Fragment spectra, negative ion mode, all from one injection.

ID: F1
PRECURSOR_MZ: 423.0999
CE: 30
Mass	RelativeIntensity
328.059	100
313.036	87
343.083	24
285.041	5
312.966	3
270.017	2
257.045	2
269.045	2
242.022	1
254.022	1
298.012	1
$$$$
Formula candidates: C17H19N4O7S- 0.10. The spectrum may be mixed. Retention time: 4.4 min.

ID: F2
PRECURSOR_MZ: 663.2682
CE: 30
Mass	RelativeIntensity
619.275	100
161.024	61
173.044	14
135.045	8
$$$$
Likely formula C33H44O14 ([M-H]-, ion C33H43O14-). Confidence 0.71. Retention time: 4.4 min.
Peak assignments: 135.045 C8H7O2- | 161.024 C9H5O3- | 619.275 C32H43O12- (loss of CO2)

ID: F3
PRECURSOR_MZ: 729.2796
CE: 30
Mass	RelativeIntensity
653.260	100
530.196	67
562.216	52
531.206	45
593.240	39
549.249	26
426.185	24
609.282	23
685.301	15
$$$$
Likely formula C38H42N4O11 ([M-H]-, ion C38H41N4O11-). Confidence 0.80. Retention time: 4.5 min.
Peak assignments: 530.196 C34H28NO5- | 531.206 C37H27N2O2- | 562.216 C27H34N2O11-• | 653.260 C36H37N4O8- (loss of C2H4O3)
Ranked candidates for C38H42N4O11 [M-H]-: C=CC1=C(C)C(Cc2[nH]c(C3c4[nH]c(Cc5[nH]c(C=O)c(C)c5CCOC(=O)CC(=O)O)c(C)c4C(=O)C3C(=O)OC)c(CCC(=O)O)c2C)NC1=O (in silico), p=0.17 | other, p=0.83

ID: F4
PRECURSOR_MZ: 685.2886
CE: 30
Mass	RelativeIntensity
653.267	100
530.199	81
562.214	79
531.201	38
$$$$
Tentative composition C37H41N4O9-. This scan alone may not settle the call. Retention time: 4.5 min.

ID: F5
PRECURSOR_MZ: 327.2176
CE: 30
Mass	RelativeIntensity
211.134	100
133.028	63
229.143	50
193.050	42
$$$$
Composition C18H31O5-; not identified further. This scan alone may not settle the call. Retention time: 4.5 min.

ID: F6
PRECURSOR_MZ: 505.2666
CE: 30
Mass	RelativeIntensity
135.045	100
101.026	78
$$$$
Tentative composition C24H41O11-. This scan alone may not settle the call. Confidence 0.75. Retention time: 4.5 min.
Peak assignments: 135.045 C8H7O2-

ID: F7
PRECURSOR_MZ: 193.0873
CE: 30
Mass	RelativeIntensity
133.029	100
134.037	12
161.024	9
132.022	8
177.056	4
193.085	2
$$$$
Likely formula C11H14O3 ([M-H]-, ion C11H13O3-). Confidence 0.78. The spectrum may be mixed. Retention time: 4.6 min.
Peak assignments: 133.029 C8H5O2- (loss of C3H8O) | 134.037 C8H6O2-• | 193.085 C11H13O3- (precursor)

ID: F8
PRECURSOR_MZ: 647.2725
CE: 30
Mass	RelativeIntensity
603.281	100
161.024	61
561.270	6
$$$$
Likely formula C33H44O13 ([M-H]-, ion C33H43O13-). Confidence 0.97. Retention time: 4.6 min.
Peak assignments: 161.024 C9H5O3- | 561.270 C30H41O10- (loss of C3H2O3) | 603.281 C32H43O11- (loss of CO2)

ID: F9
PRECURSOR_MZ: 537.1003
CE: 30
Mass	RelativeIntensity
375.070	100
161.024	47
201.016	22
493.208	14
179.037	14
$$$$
Tentative composition C25H22NaO12-. This ion alone may not settle the call. Confidence 0.64. Retention time: 4.6 min.
Peak assignments: 161.024 C9H5O3- | 201.016 C9H6NaO4- | 375.070 C16H16NaO9-

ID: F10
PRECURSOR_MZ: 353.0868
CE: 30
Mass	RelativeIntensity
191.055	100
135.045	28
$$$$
[M-H]- of C16H18O9, probably Chlorogenic Acid, O=C(C=Cc1ccc(O)c(O)c1)OC1CC(O)(C(=O)O)CC(O)C1O. Class: Organooxygen compounds. Confidence 0.87. Retention time: 4.6 min.
Peak assignments: 135.045 C8H7O2- from *C=Cc1ccc(O)c(O)c1 | 191.055 C7H11O6- quinate
Ranked candidates for C16H18O9 [M-H]-: Chlorogenic Acid, O=C(C=Cc1ccc(O)c(O)c1)OC1CC(O)(C(=O)O)CC(O)C1O, p=0.87 | other, p=0.13

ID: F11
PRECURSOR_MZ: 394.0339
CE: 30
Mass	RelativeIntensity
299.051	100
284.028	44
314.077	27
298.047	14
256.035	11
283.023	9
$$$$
Tentative composition C17H13O9S-. The selected precursor is its M+1 isotope peak. Retention time: 4.6 min.

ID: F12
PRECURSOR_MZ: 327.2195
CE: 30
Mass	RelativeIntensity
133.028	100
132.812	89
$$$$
A weak lead: FA 18:2;O3, C18H32O5, [M-H]-. This scan alone may not settle the call. Confidence 0.67. Retention time: 4.6 min.
Peak assignments: 133.028 C8H5O2-

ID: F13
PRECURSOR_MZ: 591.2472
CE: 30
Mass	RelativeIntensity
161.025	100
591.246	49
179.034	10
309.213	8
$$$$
Likely formula C30H40O12 ([M-H]-, ion C30H39O12-). This scan alone may not settle the call. Confidence 0.89. Retention time: 4.6 min.
Peak assignments: 161.025 C9H5O3- | 179.034 C9H7O4- | 591.246 C30H39O12- (precursor)

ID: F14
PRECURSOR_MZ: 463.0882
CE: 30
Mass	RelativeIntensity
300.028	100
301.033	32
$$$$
Likely Hyperoside, O=c1c(OC2OC(CO)C(O)C(O)C2O)c(-c2ccc(O)c(O)c2)oc2cc(O)cc(O)c12 or a close isomer (C21H20O12, [M-H]-). Class: Flavonoids. Confidence 0.81. Retention time: 4.6 min.
Peak assignments: 300.028 C15H8O7-•
Ranked candidates for C21H20O12 [M-H]-: Hyperoside, O=c1c(OC2OC(CO)C(O)C(O)C2O)c(-c2ccc(O)c(O)c2)oc2cc(O)cc(O)c12, p=0.28 | Isoquercitroside, O=c1c(OC2OC(C(O)CO)C(O)C2O)c(-c2ccc(O)c(O)c2)oc2cc(O)cc(O)c12, p=0.09 | other, p=0.63

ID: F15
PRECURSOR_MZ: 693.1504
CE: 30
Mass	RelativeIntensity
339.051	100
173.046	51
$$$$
Likely formula C34H30O16 ([M-H]-, ion C34H29O16-). This scan alone may not settle the call. Confidence 0.88. Retention time: 4.7 min.
Peak assignments: 173.046 C7H9O5- | 339.051 C18H11O7-

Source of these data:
Organism: Ipomoea batatas
Instrument: Shimadzu LCMS-9030
Study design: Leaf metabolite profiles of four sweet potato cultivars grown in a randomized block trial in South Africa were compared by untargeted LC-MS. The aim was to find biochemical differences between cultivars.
Preparation in this study: Leaves ground in liquid nitrogen, extracted with 80% ice-cold methanol, sonicated, centrifuged, filtered (0.22 µm). Reversed-phase C18 UHPLC, Shimadzu LCMS-9030 qTOF, negative mode.
Sample metadata: material: leaves; strain: Atacama; extract: 80% methanol; method: reversed-phase C18, negative mode, Shimadzu LCMS-9030 qTOF
Study: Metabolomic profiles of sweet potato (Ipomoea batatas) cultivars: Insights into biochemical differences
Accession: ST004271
